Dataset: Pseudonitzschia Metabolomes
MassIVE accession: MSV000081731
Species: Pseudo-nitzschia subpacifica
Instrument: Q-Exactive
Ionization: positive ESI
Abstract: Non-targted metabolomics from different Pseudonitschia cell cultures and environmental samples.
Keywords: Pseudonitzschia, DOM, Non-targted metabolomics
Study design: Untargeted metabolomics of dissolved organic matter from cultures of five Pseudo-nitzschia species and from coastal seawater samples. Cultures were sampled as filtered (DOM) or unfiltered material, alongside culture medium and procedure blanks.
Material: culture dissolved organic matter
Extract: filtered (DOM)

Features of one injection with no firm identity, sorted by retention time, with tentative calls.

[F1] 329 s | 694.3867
[87.0442, 405] [C4H7O2+]
[89.0598, 245] [C4H9O2+]
[103.0391, 638] [C4H7O3+]
[103.0753, 56] [C5H11O2+]
[117.0548, 999] [C5H9O3+]
[131.0705, 60] [C6H11O3+]
[133.0862, 153] [C6H13O3+]
[147.0650, 62] [C6H11O4+]
[161.0810, 126] [C7H13O4+]
Annotation: Tentatively COC(=O)COCCOCCOCCOCCOCCOCCOCCOCCOCCOCCOCCOCCOCC(=O)O (C29H56O17, [M+NH4]+). Class: Carboxylic acids and derivatives. Estimated probability 0.62.
Chance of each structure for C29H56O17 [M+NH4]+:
  COC(=O)COCCOCCOCCOCCOCCOCCOCCOCCOCCOCCOCCOCCOCC(=O)O, p=62%
  other, p=38%

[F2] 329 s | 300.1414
[124.0759, 33]
[139.0752, 7]
[239.1258, 119] [C9H15N6O2+ from *CC1NC(=N)N2CCC(O)(O)C23NC(=N)NC13]
[247.1334, 7]
[257.1353, 9] [C9H17N6O3+ (HNCO lost)]
[265.1076, 6]
[265.1434, 9]
[300.1417, 999] [precursor]
Annotation: Likely Saxitoxin, N=C1NC2C(COC(N)=O)NC(=N)N3CCC(O)(O)C23N1 (C10H17N7O4, [M+H]+). Estimated probability 0.82.
Chance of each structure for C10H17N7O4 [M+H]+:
  Saxitoxin, N=C1NC2C(COC(N)=O)NC(=N)N3CCC(O)(O)C23N1, p=82%
  other, p=18%

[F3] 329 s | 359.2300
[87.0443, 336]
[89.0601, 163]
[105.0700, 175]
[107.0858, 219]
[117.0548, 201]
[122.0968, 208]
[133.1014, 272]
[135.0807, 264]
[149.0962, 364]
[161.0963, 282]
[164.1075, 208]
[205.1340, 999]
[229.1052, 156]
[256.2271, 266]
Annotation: Low-mass fragments fit 164.1075 C10H14NO+, 149.0962 C10H13O+, 135.0807 C9H11O+, 133.1014 C10H13+, 122.0968 C8H12N+, 117.0548 C5H9O3+, 107.0858 C8H11+, 105.0700 C8H9+, 89.0601 C4H9O2+, 87.0443 C4H7O2+. Often a marker: 89.0601 (polyethylene glycol unit); isomers are possible.

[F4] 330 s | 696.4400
[87.0443, 999] [C4H7O2+]
[89.0598, 575] [C4H9O2+]
[103.0392, 59] [C4H7O3+]
[113.0599, 332] [C6H9O2+]
[133.0862, 478] [C6H13O3+]
[160.1087, 58]
[177.1118, 129] [C8H17O4+]
[381.7027, 61]
[608.8886, 69]
Annotation: Tentatively HO-PEG15-OH, OCCOCCOCCOCCOCCOCCOCCOCCOCCOCCOCCOCCOCCOCCOCCO (C30H62O16, [M+NH4]+). Estimated probability 0.53.
Chance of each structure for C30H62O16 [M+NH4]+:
  HO-PEG15-OH, OCCOCCOCCOCCOCCOCCOCCOCCOCCOCCOCCOCCOCCOCCOCCO, p=53%
  COC(COCCOCCOCCOCCOCCOCCOCCOCCOCCOCCOCCOCCOCCO)OC (in silico), p=3%
  other, p=44%

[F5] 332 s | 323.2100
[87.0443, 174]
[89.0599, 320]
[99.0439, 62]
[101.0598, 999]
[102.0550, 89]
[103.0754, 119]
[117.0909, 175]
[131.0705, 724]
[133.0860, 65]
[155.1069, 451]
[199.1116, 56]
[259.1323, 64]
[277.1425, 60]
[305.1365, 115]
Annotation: Low-mass fragments fit 133.0860 C6H13O3+, 131.0705 C6H11O3+, 117.0909 C6H13O2+, 103.0754 C5H11O2+, 102.0550 C4H8NO2+, 101.0598 C5H9O2+, 99.0439 C5H7O2+, 89.0599 C4H9O2+, 87.0443 C4H7O2+. Often a marker: 89.0599 (polyethylene glycol unit); isomers are possible.

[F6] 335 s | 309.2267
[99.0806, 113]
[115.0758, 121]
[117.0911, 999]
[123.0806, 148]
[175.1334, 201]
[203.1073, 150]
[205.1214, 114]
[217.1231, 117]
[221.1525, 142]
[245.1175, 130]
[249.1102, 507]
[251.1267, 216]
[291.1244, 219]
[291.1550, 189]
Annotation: Tentative composition C15H33O6+. This scan alone may not settle the call.

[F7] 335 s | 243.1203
[95.0856, 33] [C7H11+]
[109.1013, 46] [C8H13+]
[111.0808, 30] [C7H11O+]
[119.0859, 36] [C9H11+]
[121.0649, 103] [C8H9O+]
[123.0804, 35] [C8H11O+]
[137.0962, 167] [C9H13O+]
[139.0755, 363] [C8H11O2+]
[161.0963, 78]
[179.1069, 366]
[197.1173, 42]
[207.1016, 35]
[225.1121, 75]
[243.1205, 999] [precursor]
Annotation: Tentative composition C10H20NaO5+. This ion alone may not settle the call. Estimated probability 0.76.

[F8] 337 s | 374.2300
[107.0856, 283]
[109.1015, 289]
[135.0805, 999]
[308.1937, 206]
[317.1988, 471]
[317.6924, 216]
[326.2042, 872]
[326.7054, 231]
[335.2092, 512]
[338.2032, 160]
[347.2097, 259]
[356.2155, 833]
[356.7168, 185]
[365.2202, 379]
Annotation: Low-mass fragments fit 135.0805 C9H11O+, 109.1015 C8H13+, 107.0856 C8H11+.

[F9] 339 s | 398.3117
[89.0597, 166] [C4H9O2+]
[101.0597, 208] [C5H9O2+]
[103.0755, 999] [C5H11O2+]
[115.0760, 55] [C6H11O2+]
[117.0911, 533] [C6H13O2+]
[161.1172, 410] [C8H17O3+]
[175.1329, 196] [C9H19O3+]
[219.1602, 133]
[237.1687, 85]
[317.1394, 42]
[353.2544, 443] [C17H37O7+ (C2H7N lost)]
[363.1434, 88]
[363.1823, 41]
[381.1533, 42]
Annotation: Ion C19H44NO7+, likely [M+NH4]+ of C19H40O7; structure open. Estimated probability 0.74.

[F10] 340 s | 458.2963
[89.0599, 198] [C4H9O2+]
[103.0391, 43] [C4H7O3+]
[133.0861, 149] [C6H13O3+]
[141.0912, 999] [C8H13O2+]
[177.1123, 59] [C8H17O4+]
[423.2576, 40]
Annotation: Ion C20H44NO10+, likely [M+NH4]+ of C20H40O10; structure open. Estimated probability 0.87.

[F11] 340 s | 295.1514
[85.0651, 48] [C5H9O+]
[109.0650, 56] [C7H9O+]
[123.0418, 375] [C5H8NaO2+]
[123.0806, 79] [C8H11O+]
[137.0583, 66] [C6H10NaO2+]
[181.0840, 276] [C8H14NaO3+]
[189.1279, 53] [C13H17O+]
[217.1232, 47] [C14H17O2+ (H7NaO3 lost)]
[231.1385, 64]
[235.0947, 50] [C11H16NaO4+ (C3H8O lost)]
[237.1098, 97] [C11H18NaO4+ (C3H6O lost)]
[259.1336, 108]
[277.1435, 120]
[295.1517, 999] [precursor]
Annotation: Tentative composition C14H24NaO5+. The call may need more than this one scan. Estimated probability 0.65.
Chance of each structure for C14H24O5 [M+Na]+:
  CC(=O)OC1CC(C(C)(C)O)C(OC(C)=O)CC1C, p=20%
  CC(=O)OCC(C)C1OCC(OC(C)=O)C(C)C1C, p=3%
  CCC1(C(C)C)OC(OC(C)=O)C(OC(C)=O)C1C, p=3%
  other, p=74%

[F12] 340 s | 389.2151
[215.0899, 21] [C8H16NaO5+]
[273.1319, 29] [C11H22NaO6+]
[299.1829, 45] [C14H28NaO5+ (C3H6O3 lost)]
[317.1936, 338] [C14H30NaO6+ (C3H4O2 lost)]
[331.1741, 34] [C14H28NaO7+ (C3H6O lost)]
[389.2152, 999] [precursor]
Annotation: Ion C17H34NaO8+, likely [M+Na]+ of C17H34O8; structure open. This scan alone may not settle the call. Estimated probability 0.83.
Chance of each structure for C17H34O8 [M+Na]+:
  CCCCOCCOCCOCCOCCOCCOCCC(=O)O, p=39%
  CCCCOC(=O)CCOCCOCCOCCOCCOCCO, p=4%
  C=CCOCCOCCOCCOCCOCCOCCOCCO, p=4%
  other, p=53%

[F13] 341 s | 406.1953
[188.0797, 209] [C8H11N3NaO+]
[197.1158, 40] [C9H18NaO3+]
[215.1255, 21] [C9H20NaO4+]
[232.0696, 485] [C9H11N3NaO3+]
[389.1669, 36]
[406.1953, 999] [precursor]
Annotation: Tentative composition C18H29N3NaO6+. Estimated probability 0.61.

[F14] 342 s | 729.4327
[82.0654, 68] [C5H8N+]
[95.0494, 68] [C6H7O+]
[107.0856, 84] [C8H11+]
[109.1012, 153] [C8H13+]
[110.0967, 199] [C7H12N+]
[121.0647, 67] [C8H9O+]
[135.0804, 619] [C9H11O+]
[235.1470, 71]
[657.3925, 63] [C40H53N2O6+ (H8O4 lost)]
[675.4014, 557] [C40H55N2O7+ (3 H2O lost)]
[693.4118, 892] [C40H57N2O8+ (2 H2O lost)]
[694.3961, 70] [C40H56NO9+ (H2O + NH3 lost)]
[711.4224, 999] [C40H59N2O9+ (H2O lost)]
[729.4368, 791] [precursor]
Annotation: Ion C40H61N2O10+, likely [M+H]+ of C40H60N2O10; structure open. Estimated probability 0.75.

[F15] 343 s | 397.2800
[87.0442, 60] [C4H7O2+]
[89.0598, 475] [C4H9O2+]
[99.0806, 56] [C6H11O+]
[101.0598, 198] [C5H9O2+]
[102.0551, 210]
[103.0754, 999] [C5H11O2+]
[115.0755, 102] [C6H11O2+]
[117.0911, 525] [C6H13O2+]
[147.1016, 201] [C7H15O3+]
[161.1174, 232] [C8H17O3+]
[175.1328, 137] [C9H19O3+]
[205.1436, 77] [C10H21O4+]
[219.1587, 77] [C11H23O4+]
[309.2273, 173] [C15H33O6+ (C4H8O2 lost)]
Annotation: Ion C19H41O8+, likely [M+H]+ of C19H40O8; structure open. Class: Organooxygen compounds. Estimated probability 0.89.
